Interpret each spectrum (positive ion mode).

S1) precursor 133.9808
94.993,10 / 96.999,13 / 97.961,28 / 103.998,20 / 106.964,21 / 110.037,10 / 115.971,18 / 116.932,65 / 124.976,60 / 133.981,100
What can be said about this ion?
Likely inorganic or metal-containing ion. RT 97 s.

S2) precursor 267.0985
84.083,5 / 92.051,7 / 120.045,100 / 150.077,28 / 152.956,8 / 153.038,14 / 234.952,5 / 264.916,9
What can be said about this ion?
[M+H]+ of C12H14N2O5; best candidate, uncertain: Aminobenzoyl-glutamate, Nc1ccc(C(=O)NC(CCC(=O)O)C(=O)O)cc1. RT 109 s.
Assigned peaks: m/z 120.045 C7H6NO+ (C5H9NO4 lost); m/z 92.051 C6H6N+ (C6H9NO5 lost)
Candidates for C12H14N2O5 [M+H]+, with the chance of each: Aminobenzoyl-glutamate, Nc1ccc(C(=O)NC(CCC(=O)O)C(=O)O)cc1, p=62%; not listed, p=38%

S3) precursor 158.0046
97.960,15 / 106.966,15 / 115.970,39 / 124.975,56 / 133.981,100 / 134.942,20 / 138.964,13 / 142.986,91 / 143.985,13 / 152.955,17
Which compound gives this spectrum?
Likely inorganic or metal-containing ion. RT 127 s.

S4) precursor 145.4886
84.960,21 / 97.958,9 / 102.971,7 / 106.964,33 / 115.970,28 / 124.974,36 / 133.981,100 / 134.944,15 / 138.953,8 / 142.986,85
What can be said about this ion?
Likely inorganic or metal-containing ion. RT 146 s.

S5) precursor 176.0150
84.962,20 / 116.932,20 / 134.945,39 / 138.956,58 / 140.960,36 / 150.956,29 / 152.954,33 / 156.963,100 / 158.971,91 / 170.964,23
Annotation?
Likely inorganic or metal-containing ion. RT 150 s.

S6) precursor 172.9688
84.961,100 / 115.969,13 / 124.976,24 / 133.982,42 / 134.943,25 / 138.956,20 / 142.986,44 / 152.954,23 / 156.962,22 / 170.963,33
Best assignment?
Likely inorganic or metal-containing ion. RT 152 s.

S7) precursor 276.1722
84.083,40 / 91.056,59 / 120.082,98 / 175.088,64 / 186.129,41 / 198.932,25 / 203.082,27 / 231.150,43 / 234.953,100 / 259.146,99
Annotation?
Ion formula probably C15H22N3O2+. Class: Carboxylic acids and derivatives. This scan alone may not settle the call. RT 176 s.
Assigned peaks: m/z 259.146 C15H19N2O2+ (NH3 lost); m/z 231.150 C14H19N2O+ (CH3NO lost); m/z 203.082 C11H11N2O2+ (C4H11N lost); m/z 186.129 C13H16N+ (C2H6N2O2 lost); m/z 175.088 C10H11N2O+ (C5H11NO lost); m/z 120.082 C8H10N+ (C7H12N2O2 lost); m/z 91.056 C7H7+ (C8H15N3O2 lost); m/z 84.083 C5H10N+ (C10H12N2O2 lost)
Candidates for C15H21N3O2 [M+H]+, with the chance of each: 3-(4-aminobutyl)-6-benzylpiperazine-2,5-dione, NCCCCC1NC(=O)C(Cc2ccccc2)NC1=O, p=33%; not listed, p=67%

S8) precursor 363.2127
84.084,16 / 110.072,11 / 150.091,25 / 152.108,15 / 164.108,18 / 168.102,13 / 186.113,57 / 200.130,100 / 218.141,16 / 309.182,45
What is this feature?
Mass differences fit 3 H2O to 309.182. Formula candidates: C16H31N2O7+ 0.15. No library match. RT 189 s.

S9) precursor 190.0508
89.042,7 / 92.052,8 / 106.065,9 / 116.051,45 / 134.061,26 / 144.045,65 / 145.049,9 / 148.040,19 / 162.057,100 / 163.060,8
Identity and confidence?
Likely metal adduct ion. RT 194 s.

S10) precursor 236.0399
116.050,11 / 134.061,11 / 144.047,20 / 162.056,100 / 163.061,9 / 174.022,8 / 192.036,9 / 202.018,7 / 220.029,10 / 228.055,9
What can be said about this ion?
Formula candidates: C8H11FNO4S+ 0.21. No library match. RT 195 s.

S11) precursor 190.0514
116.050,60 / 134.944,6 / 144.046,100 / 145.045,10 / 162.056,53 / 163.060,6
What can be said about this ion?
Likely Kynurenic acid, O=C(O)c1cc(=O)c2ccccc2[nH]1 (C10H7NO3, [M+H]+). Class: Quinolines and derivatives. RT 243 s.
Assigned peaks: m/z 162.056 C9H8NO2+ (CO lost); m/z 144.046 C9H6NO+ (CH2O2 lost); m/z 116.050 C8H6N+ (C2H2O3 lost)
Candidates for C10H7NO3 [M+H]+, with the chance of each: Kynurenic acid, O=C(O)c1cc(=O)c2ccccc2[nH]1, p=77%; 8-hydroxy-2-quinolinecarboxylic acid, O=C(O)c1ccc2cccc(O)c2n1, p=5%; not listed, p=18%

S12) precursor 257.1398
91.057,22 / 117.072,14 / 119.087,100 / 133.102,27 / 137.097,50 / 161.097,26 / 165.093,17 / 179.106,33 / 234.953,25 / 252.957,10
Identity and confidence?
Likely formula C13H20O5 ([M+H]+, ion C13H21O5+). RT 258 s.
Assigned peaks: m/z 165.093 C10H13O2+ (C3H8O3 lost); m/z 161.097 C11H13O+ (C2H8O4 lost); m/z 137.097 C9H13O+ (C4H8O4 lost); m/z 133.102 C10H13+ (C3H8O5 lost); m/z 119.087 C9H11+ (C4H10O5 lost); m/z 117.072 C9H9+ (C4H12O5 lost)

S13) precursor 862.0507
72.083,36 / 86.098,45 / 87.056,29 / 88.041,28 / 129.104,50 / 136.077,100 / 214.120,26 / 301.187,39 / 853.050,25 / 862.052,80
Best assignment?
Fragments with one fitting formula: 88.041 C3H6NO2+, 87.056 C3H7N2O+, 86.098 C5H12N+, 72.083 C4H10N+. No formula scored well. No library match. RT 271 s.

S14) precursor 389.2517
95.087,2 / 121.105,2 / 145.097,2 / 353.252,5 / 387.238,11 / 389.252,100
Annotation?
Fragments with one fitting formula: 145.097 C6H13N2O2+, 95.087 C7H11+. No formula scored well. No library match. RT 284 s.

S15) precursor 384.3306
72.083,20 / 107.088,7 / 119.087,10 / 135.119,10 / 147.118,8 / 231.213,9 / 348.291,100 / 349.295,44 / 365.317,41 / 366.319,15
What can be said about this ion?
Fragments with one fitting formula: 147.118 C11H15+, 135.119 C10H15+, 107.088 C8H11+. No formula scored well. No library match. RT 319 s.

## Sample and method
Source: Mus musculus
Acquired on: maXis
Preparation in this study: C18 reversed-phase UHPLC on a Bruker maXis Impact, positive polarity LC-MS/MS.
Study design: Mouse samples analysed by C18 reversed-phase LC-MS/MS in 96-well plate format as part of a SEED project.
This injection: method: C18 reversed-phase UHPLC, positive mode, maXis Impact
Data set: SEED - select analysis files
Keywords: SEED
